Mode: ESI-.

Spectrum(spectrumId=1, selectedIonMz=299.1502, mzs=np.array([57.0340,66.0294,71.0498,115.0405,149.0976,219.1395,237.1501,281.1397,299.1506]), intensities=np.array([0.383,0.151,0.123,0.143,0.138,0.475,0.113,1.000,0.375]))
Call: Ion C15H23O6-, likely [M-H]- of C15H24O6; structure open.
Fragment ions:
57.0340 C3H5O-
71.0498 C4H7O-
115.0405 C5H7O3-
149.0976 C10H13O-
219.1395 C14H19O2- (loss of CH4O4)
237.1501 C14H21O3- (loss of CH2O3)
281.1397 C15H21O5- (loss of H2O)
299.1506 precursor

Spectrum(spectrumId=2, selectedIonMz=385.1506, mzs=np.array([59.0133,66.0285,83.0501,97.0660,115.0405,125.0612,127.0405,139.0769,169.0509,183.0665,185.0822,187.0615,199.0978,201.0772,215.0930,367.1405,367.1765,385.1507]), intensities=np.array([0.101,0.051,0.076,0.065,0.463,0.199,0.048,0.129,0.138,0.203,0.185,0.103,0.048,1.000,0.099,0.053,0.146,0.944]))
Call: Tentative composition C18H25O9-.
Fragment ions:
59.0133 C2H3O2-
83.0501 C5H7O-
97.0660 C6H9O-
115.0405 C5H7O3-
127.0405 C6H7O3-
139.0769 C8H11O2-
169.0509 C8H9O4-
183.0665 C9H11O4-
185.0822 C9H13O4-
187.0615 C8H11O5-
199.0978 C10H15O4-
201.0772 C9H13O5-
215.0930 C10H15O5-
367.1405 C18H23O8- (loss of H2O)
385.1507 precursor

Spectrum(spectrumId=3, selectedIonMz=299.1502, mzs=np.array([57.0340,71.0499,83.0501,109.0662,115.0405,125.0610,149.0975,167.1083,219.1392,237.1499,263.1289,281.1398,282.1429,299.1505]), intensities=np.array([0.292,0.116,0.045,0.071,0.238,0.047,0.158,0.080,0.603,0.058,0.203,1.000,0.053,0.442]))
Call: Ion C15H23O6-, likely [M-H]- of C15H24O6; structure open.
Fragment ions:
57.0340 C3H5O-
71.0499 C4H7O-
83.0501 C5H7O-
109.0662 C7H9O-
115.0405 C5H7O3-
149.0975 C10H13O-
167.1083 C10H15O2-
219.1392 C14H19O2- (loss of CH4O4)
237.1499 C14H21O3- (loss of CH2O3)
263.1289 C15H19O4- (loss of 2 H2O)
281.1398 C15H21O5- (loss of H2O)
299.1505 precursor

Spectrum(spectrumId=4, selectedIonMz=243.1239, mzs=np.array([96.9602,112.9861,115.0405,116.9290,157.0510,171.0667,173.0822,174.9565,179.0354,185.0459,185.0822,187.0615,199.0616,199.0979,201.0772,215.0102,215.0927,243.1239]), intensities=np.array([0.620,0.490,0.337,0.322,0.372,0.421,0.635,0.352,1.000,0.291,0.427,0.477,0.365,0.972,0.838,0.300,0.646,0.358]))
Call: The ion is C12H19O5-. This scan alone may not settle the call.
Fragment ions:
115.0405 C5H7O3-
157.0510 C7H9O4- (loss of C5H10O)
171.0667 C8H11O4- (loss of C4H8O)
173.0822 C8H13O4- (loss of C4H6O)
185.0459 C8H9O5- (loss of C4H10)
185.0822 C9H13O4- (loss of C3H6O)
187.0615 C8H11O5- (loss of C4H8)
199.0616 C9H11O5- (loss of C3H8)
199.0979 C10H15O4- (loss of C2H4O)
201.0772 C9H13O5- (loss of C3H6)
215.0927 C10H15O5- (loss of C2H4)
243.1239 precursor

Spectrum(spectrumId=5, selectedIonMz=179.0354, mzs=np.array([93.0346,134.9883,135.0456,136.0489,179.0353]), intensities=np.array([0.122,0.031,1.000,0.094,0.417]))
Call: Ion C9H7O4-, likely [M-H]- of C9H8O4; structure open.
Fragment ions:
93.0346 C6H5O- (loss of C3H2O3)
135.0456 C8H7O2- (loss of CO2)
179.0353 precursor

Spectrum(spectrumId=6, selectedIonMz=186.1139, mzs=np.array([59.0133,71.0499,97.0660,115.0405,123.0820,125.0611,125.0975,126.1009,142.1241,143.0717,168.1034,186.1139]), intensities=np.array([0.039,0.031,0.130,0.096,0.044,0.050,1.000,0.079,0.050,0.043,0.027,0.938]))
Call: Tentatively 9-amino-9-oxononanoic acid, NC(=O)CCCCCCCC(=O)O (C9H17NO3, [M-H]-).
Ranked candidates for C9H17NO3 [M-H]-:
9-amino-9-oxononanoic acid, NC(=O)CCCCCCCC(=O)O (0.59)
8-amino-2-methyl-8-oxooctanoic acid, CC(CCCCCC(N)=O)C(=O)O (0.04)
something else (0.37)
Fragment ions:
97.0660 C6H9O- (loss of C3H7NO2)
115.0405 C5H7O3- (loss of C4H9N)
123.0820 C8H11O- (loss of CH5NO2)
125.0975 C8H13O- (loss of CH3NO2)
142.1241 C8H16NO- (loss of CO2)
143.0717 C7H11O3- (loss of C2H5N)
186.1139 precursor

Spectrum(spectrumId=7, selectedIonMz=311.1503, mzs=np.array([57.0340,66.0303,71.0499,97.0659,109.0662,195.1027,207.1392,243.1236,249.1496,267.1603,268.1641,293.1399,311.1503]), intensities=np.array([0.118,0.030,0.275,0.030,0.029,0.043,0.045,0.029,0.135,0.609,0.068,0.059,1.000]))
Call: Tentative composition C16H23O6-.
Fragment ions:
57.0340 C3H5O-
71.0499 C4H7O-
97.0659 C6H9O-
109.0662 C7H9O-
195.1027 C11H15O3-
207.1392 C13H19O2-
243.1236 C12H19O5- (loss of C4H4O)
249.1496 C15H21O3- (loss of CH2O3)
267.1603 C15H23O4- (loss of CO2)
293.1399 C16H21O5- (loss of H2O)
311.1503 precursor

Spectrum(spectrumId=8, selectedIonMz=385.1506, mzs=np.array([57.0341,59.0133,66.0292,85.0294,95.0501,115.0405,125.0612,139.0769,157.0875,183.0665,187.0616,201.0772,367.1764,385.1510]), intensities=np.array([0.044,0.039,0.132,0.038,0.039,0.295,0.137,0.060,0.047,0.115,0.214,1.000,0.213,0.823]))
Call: Tentative composition C18H25O9-.
Fragment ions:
57.0341 C3H5O-
115.0405 C5H7O3-
139.0769 C8H11O2-
157.0875 C8H13O3-
183.0665 C9H11O4-
187.0616 C8H11O5-
201.0772 C9H13O5-
385.1510 precursor

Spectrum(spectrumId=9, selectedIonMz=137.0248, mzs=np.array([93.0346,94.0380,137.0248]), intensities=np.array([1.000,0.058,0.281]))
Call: Tentatively Salicylic acid, O=C(O)c1ccccc1O (C7H6O3, [M-H]-).
Ranked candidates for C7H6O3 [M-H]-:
Salicylic acid, O=C(O)c1ccccc1O (0.52)
4-Hydroxybenzoic acid, O=C(O)c1ccc(O)cc1 (0.18)
O=C(O)C1=CC(=CO)C=C1 (0.05)
something else (0.25)
Fragment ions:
93.0346 C6H5O- (loss of CO2)
137.0248 precursor

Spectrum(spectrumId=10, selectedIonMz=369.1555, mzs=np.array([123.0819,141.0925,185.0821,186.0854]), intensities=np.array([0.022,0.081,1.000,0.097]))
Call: Ion C18H25O8-, likely [M-H]- of C18H26O8; structure open. This scan alone may not settle the call.
Fragment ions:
141.0925 C8H13O2-
185.0821 C9H13O4-

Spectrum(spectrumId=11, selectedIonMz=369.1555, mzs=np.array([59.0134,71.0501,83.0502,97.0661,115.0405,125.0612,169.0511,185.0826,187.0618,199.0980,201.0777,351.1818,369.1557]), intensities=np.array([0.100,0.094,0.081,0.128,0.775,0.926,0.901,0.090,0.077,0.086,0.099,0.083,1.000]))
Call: Ion C18H25O8-, likely [M-H]- of C18H26O8; structure open.
Fragment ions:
59.0134 C2H3O2-
71.0501 C4H7O-
83.0502 C5H7O-
97.0661 C6H9O-
115.0405 C5H7O3-
169.0511 C8H9O4-
185.0826 C9H13O4-
187.0618 C8H11O5-
199.0980 C10H15O4-
201.0777 C9H13O5-
369.1557 precursor

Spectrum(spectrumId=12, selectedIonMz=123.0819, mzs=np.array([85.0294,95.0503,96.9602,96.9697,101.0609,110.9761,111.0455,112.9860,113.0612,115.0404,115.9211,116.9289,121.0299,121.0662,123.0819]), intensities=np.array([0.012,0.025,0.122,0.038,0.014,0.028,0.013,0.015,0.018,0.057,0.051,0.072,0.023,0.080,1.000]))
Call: The ion is C8H11O-. This scan alone may not settle the call.

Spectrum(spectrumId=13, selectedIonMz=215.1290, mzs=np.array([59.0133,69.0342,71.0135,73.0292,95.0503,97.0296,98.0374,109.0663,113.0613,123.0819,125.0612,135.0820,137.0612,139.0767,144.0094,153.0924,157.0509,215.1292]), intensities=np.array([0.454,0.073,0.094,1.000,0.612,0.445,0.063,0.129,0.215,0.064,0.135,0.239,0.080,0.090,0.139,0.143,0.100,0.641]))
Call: Tentative composition C11H19O4-.
Fragment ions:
59.0133 C2H3O2-
69.0342 C4H5O-
71.0135 C3H3O2-
73.0292 C3H5O2-
95.0503 C6H7O-
97.0296 C5H5O2-
109.0663 C7H9O-
113.0613 C6H9O2-
123.0819 C8H11O- (loss of C3H8O3)
135.0820 C9H11O- (loss of C2H8O3)
137.0612 C8H9O2- (loss of C3H10O2)
139.0767 C8H11O2- (loss of C3H8O2)
153.0924 C9H13O2- (loss of C2H6O2)
157.0509 C7H9O4- (loss of C4H10)
215.1292 precursor

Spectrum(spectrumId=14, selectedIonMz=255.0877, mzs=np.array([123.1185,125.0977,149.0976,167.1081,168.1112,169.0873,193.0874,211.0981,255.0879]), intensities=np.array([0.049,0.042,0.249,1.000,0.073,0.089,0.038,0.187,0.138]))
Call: Ion C12H15O6-, likely [M-H]- of C12H16O6; structure open.
Ranked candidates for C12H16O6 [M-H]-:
Viridicatic acid, CCCCCC(=O)C1=C(O)C(CC(=O)O)OC1=O (0.43)
Paralactonic acid D, CC1C=C(CCC(=O)O)C(=O)OC1CCC(=O)O (0.04)
something else (0.53)
Fragment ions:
123.1185 C9H15-
125.0977 C8H13O-
149.0976 C10H13O-
167.1081 C10H15O2- (loss of C2O4)
169.0873 C9H13O3- (loss of C3H2O3)
211.0981 C11H15O4- (loss of CO2)
255.0879 precursor

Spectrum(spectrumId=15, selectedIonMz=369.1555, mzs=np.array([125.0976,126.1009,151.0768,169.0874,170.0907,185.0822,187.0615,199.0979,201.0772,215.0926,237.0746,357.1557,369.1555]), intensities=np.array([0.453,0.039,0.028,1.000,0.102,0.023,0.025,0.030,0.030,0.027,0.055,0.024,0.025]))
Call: Tentative composition C18H25O8-.
Fragment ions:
125.0976 C8H13O-
169.0874 C9H13O3-
369.1555 precursor

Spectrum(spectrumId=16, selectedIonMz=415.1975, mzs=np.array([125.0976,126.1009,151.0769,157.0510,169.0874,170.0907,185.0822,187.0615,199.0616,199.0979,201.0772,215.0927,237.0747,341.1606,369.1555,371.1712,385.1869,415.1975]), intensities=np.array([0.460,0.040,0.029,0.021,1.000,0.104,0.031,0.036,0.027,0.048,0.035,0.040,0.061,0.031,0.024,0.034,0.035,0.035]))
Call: Tentative composition C20H31O9-.
Fragment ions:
125.0976 C8H13O-
169.0874 C9H13O3-
199.0979 C10H15O4-
215.0927 C10H15O5-
415.1975 precursor

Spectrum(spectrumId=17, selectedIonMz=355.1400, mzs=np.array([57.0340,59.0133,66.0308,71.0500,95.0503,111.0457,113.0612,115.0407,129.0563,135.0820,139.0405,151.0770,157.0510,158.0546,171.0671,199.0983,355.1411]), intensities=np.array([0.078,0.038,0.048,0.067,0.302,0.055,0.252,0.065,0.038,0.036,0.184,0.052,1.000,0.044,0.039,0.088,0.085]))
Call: Tentative composition C17H23O8-.
Fragment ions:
57.0340 C3H5O-
71.0500 C4H7O-
95.0503 C6H7O-
111.0457 C6H7O2-
113.0612 C6H9O2-
115.0407 C5H7O3-
139.0405 C7H7O3-
151.0770 C9H11O2-
157.0510 C7H9O4-
199.0983 C10H15O4-
355.1411 precursor

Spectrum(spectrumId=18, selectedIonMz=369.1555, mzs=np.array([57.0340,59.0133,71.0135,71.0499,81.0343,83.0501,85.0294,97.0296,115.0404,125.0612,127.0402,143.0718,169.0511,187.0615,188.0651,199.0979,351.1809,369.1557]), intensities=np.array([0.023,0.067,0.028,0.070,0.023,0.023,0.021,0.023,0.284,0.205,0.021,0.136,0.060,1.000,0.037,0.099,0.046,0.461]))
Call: Ion C18H25O8-, likely [M-H]- of C18H26O8; structure open.
Fragment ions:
59.0133 C2H3O2-
71.0499 C4H7O-
115.0404 C5H7O3-
143.0718 C7H11O3-
169.0511 C8H9O4-
187.0615 C8H11O5-
199.0979 C10H15O4-
369.1557 precursor

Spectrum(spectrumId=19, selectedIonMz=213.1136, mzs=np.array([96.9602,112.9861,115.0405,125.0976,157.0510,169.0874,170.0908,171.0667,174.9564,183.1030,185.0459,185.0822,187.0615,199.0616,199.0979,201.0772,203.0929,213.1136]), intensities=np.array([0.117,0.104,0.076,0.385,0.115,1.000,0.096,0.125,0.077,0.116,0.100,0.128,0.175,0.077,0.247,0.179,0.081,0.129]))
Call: Tentative composition C11H17O4-.
Fragment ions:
115.0405 C5H7O3- (loss of C6H10O)
125.0976 C8H13O- (loss of C3H4O3)
157.0510 C7H9O4- (loss of C4H8)
169.0874 C9H13O3- (loss of C2H4O)
171.0667 C8H11O4- (loss of C3H6)
183.1030 C10H15O3- (loss of CH2O)
185.0822 C9H13O4- (loss of C2H4)
199.0979 C10H15O4- (loss of CH2)
213.1136 precursor

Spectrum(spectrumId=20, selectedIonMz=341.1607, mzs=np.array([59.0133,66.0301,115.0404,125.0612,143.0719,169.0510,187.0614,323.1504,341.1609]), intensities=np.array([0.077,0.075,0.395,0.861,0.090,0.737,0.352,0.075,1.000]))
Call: Tentative composition C17H25O7-.
Fragment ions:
59.0133 C2H3O2-
115.0404 C5H7O3-
143.0719 C7H11O3-
169.0510 C8H9O4-
187.0614 C8H11O5-
323.1504 C17H23O6- (loss of H2O)
341.1609 precursor

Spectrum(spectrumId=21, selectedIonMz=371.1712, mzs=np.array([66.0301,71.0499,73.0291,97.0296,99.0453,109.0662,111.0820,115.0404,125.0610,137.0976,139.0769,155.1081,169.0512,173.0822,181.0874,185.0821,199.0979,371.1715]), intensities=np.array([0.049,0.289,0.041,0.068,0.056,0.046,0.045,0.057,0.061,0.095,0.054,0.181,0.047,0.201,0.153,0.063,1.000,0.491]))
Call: Tentative composition C18H27O8-.
Fragment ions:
71.0499 C4H7O-
73.0291 C3H5O2-
97.0296 C5H5O2-
99.0453 C5H7O2-
109.0662 C7H9O-
111.0820 C7H11O-
115.0404 C5H7O3-
137.0976 C9H13O-
139.0769 C8H11O2-
155.1081 C9H15O2-
169.0512 C8H9O4-
173.0822 C8H13O4-
181.0874 C10H13O3-
185.0821 C9H13O4-
199.0979 C10H15O4-
371.1715 precursor

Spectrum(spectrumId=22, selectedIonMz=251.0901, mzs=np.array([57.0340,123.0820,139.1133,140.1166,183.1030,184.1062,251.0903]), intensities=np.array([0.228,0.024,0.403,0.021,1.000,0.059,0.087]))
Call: Tentative composition C11H16NaO5-. This ion alone may not settle the call.
Fragment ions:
57.0340 C3H5O-
139.1133 C9H15O-
183.1030 C10H15O3- (loss of CHNaO2)
251.0903 precursor

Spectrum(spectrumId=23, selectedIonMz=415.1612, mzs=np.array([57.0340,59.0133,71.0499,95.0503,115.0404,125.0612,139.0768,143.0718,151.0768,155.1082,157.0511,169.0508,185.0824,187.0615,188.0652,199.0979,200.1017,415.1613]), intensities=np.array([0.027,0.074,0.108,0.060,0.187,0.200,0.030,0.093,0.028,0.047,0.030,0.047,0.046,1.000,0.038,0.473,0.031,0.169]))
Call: Tentative composition C19H27O10-.
Fragment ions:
59.0133 C2H3O2-
71.0499 C4H7O-
95.0503 C6H7O-
115.0404 C5H7O3-
143.0718 C7H11O3-
155.1082 C9H15O2-
169.0508 C8H9O4-
185.0824 C9H13O4-
187.0615 C8H11O5-
199.0979 C10H15O4-
415.1613 precursor

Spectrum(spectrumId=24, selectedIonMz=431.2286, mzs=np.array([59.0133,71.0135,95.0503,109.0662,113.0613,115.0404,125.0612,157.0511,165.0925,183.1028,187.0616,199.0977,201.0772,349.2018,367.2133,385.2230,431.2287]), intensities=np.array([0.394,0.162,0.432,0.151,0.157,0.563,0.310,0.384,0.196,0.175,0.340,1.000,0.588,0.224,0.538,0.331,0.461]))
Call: Tentative composition C21H35O9-.
Fragment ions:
59.0133 C2H3O2-
71.0135 C3H3O2-
95.0503 C6H7O-
109.0662 C7H9O-
113.0613 C6H9O2-
115.0404 C5H7O3-
157.0511 C7H9O4-
165.0925 C10H13O2-
183.1028 C10H15O3-
187.0616 C8H11O5-
199.0977 C10H15O4-
201.0772 C9H13O5-
349.2018 C20H29O5- (loss of CH6O4)
367.2133 C20H31O6- (loss of CH2O2 + H2O)
385.2230 C20H33O7- (loss of CH2O2)
431.2287 precursor

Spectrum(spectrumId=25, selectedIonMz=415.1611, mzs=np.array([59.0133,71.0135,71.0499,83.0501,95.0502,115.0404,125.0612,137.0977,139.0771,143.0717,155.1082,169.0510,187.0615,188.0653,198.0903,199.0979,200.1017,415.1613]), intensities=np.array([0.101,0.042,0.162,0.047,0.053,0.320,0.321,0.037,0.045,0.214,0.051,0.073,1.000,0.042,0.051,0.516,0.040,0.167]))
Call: Tentative composition C19H27O10-.
Fragment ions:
59.0133 C2H3O2-
71.0135 C3H3O2-
71.0499 C4H7O-
83.0501 C5H7O-
95.0502 C6H7O-
115.0404 C5H7O3-
139.0771 C8H11O2-
143.0717 C7H11O3-
155.1082 C9H15O2-
169.0510 C8H9O4-
187.0615 C8H11O5-
199.0979 C10H15O4-
415.1613 precursor
